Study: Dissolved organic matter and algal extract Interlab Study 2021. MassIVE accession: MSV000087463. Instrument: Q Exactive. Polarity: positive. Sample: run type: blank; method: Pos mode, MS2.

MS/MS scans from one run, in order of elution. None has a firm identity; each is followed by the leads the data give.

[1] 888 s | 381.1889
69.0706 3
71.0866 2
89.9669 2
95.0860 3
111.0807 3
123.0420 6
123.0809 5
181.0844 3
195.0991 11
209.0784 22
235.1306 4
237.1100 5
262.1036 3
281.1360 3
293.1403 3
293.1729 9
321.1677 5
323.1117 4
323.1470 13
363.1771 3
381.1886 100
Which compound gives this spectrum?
Tentative composition C18H30NaO7+.
Peak formulas, by exact mass: 381.1886 precursor | 363.1771 C18H28NaO6+ (H2O lost) | 323.1117 C14H20NaO7+ (C4H10 lost) | 321.1677 C16H26NaO5+ (C2H4O2 lost) | 281.1360 C13H22NaO5+ | 237.1100 C11H18NaO4+ | 235.1306 C12H20NaO3+ | 209.0784 C9H14NaO4+ | 195.0991 C9H16NaO3+ | 181.0844 C8H14NaO3+ | 123.0420 C5H8NaO2+ | 111.0807 C7H11O+ | 95.0860 C7H11+ | 71.0866 C5H11+ | 69.0706 C5H9+

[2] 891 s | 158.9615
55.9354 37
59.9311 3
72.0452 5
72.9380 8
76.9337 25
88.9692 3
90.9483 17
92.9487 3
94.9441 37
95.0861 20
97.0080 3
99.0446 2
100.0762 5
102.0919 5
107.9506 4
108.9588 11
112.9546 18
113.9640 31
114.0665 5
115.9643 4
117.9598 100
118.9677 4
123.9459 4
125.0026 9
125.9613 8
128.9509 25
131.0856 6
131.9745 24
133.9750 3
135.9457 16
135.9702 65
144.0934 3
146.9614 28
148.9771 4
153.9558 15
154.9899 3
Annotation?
Reads as inorganic or metal-containing ion.

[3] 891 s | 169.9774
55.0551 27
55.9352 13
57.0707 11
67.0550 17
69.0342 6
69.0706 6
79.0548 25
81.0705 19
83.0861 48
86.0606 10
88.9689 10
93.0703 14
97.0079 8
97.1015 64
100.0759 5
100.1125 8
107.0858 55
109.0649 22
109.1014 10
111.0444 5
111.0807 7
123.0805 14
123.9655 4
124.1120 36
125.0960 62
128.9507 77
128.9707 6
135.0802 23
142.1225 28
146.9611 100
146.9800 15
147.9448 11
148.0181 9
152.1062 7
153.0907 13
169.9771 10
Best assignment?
Reads as inorganic or metal-containing ion. A better scan would help confirm this.

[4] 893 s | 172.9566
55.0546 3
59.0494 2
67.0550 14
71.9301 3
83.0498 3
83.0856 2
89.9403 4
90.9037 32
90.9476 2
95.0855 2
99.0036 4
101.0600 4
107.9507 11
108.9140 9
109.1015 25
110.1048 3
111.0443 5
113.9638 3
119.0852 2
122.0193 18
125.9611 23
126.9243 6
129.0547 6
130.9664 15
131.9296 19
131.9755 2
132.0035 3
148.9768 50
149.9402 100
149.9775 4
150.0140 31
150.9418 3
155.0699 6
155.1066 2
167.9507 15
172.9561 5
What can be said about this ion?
Reads as inorganic or metal-containing ion.

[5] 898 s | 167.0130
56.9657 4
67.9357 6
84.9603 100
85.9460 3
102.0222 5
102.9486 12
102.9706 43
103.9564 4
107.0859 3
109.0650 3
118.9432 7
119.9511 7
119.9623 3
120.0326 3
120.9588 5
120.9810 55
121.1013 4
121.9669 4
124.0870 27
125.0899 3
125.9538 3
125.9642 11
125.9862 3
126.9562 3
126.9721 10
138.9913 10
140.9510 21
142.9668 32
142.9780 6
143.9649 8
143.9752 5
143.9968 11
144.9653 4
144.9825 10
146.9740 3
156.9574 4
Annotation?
Reads as inorganic or metal-containing ion.

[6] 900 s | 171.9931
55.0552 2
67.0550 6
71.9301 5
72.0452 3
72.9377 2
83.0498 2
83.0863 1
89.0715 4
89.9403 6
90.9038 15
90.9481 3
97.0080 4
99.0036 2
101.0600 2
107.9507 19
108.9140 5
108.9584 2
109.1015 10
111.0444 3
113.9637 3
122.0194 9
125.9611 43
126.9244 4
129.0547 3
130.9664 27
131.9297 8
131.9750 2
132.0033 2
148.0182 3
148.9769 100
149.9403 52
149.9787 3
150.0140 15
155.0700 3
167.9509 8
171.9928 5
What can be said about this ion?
Reads as inorganic or metal-containing ion.

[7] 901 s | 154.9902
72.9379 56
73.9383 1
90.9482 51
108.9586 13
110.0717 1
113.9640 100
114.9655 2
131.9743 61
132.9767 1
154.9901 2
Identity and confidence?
Reads as inorganic or metal-containing ion.

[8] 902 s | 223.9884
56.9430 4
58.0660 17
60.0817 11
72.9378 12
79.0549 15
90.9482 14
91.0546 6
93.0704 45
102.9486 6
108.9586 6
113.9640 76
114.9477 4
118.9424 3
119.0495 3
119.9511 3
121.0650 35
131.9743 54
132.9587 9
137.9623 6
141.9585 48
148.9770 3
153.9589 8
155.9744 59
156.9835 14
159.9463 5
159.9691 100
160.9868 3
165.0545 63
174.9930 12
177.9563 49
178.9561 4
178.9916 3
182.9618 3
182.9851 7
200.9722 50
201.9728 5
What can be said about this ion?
Reads as inorganic or metal-containing ion.

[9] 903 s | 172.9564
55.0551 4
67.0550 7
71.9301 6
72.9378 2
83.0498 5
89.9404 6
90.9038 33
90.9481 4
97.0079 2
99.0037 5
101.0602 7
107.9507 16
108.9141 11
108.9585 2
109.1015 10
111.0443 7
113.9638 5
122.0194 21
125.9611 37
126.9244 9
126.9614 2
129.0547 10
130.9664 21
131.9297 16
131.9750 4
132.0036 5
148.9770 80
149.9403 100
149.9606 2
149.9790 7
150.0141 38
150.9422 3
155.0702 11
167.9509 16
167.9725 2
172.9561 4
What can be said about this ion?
Reads as inorganic or metal-containing ion.

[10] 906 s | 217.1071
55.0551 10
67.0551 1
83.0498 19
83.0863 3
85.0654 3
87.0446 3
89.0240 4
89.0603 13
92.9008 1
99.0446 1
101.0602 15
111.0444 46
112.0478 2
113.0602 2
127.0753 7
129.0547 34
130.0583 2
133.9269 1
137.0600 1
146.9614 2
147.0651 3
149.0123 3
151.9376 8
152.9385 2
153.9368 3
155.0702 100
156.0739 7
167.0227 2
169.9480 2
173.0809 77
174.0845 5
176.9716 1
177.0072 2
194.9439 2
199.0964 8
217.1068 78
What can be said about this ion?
[M+H]+ of C10H16O5; a weak lead is Lactone G (AA-DEG), O=C1CCCCC(=O)OCCOCCO1 or something close to it.
Peak formulas, by exact mass: 217.1068 precursor | 199.0964 C10H15O4+ (H2O lost) | 173.0809 C8H13O4+ (C2H4O lost) | 155.0702 C8H11O3+ (C2H6O2 lost) | 129.0547 C6H9O3+ (C4H8O2 lost) | 127.0753 C7H11O2+ (C3H6O3 lost) | 111.0444 C6H7O2+ | 101.0602 C5H9O2+ | 89.0603 C4H9O2+ | 83.0498 C5H7O+ | 55.0551 C4H7+
Chance of each structure for C10H16O5 [M+H]+: Lactone G (AA-DEG), O=C1CCCCC(=O)OCCOCCO1: 0.31 | none of these: 0.69

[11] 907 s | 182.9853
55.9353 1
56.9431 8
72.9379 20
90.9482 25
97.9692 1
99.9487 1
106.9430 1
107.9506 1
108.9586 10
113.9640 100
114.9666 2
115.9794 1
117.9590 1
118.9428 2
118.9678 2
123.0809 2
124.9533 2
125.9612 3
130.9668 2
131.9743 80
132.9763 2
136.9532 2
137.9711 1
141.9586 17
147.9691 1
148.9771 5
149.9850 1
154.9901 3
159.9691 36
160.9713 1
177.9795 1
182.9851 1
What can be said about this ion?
Reads as inorganic or metal-containing ion.

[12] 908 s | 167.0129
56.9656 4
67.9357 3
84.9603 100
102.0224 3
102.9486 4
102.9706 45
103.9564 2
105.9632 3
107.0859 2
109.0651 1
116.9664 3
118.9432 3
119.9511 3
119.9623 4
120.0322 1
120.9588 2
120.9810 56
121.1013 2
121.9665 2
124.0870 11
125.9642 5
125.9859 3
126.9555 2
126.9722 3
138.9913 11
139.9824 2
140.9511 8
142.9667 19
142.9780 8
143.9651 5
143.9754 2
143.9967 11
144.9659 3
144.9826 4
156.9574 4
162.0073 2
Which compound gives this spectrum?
Reads as inorganic or metal-containing ion.

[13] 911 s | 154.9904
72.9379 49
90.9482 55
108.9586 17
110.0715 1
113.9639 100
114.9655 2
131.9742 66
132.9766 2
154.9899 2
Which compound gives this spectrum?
Reads as inorganic or metal-containing ion.

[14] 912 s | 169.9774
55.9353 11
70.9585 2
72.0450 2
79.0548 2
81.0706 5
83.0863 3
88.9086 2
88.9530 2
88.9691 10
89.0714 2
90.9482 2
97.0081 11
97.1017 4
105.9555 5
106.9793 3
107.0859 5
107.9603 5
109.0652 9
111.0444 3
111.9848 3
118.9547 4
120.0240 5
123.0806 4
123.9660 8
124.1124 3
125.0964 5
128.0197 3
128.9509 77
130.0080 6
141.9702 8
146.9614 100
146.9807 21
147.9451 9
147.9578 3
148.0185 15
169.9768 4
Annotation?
Reads as inorganic or metal-containing ion.

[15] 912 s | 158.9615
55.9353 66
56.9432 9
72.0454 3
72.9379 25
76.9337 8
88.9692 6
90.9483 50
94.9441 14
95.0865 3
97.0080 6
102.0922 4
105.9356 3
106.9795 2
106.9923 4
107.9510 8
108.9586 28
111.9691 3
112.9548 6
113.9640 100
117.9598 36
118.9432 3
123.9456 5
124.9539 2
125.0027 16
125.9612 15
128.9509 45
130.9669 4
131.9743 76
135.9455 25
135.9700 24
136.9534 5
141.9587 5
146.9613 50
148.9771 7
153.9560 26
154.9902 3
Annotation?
Reads as inorganic or metal-containing ion.
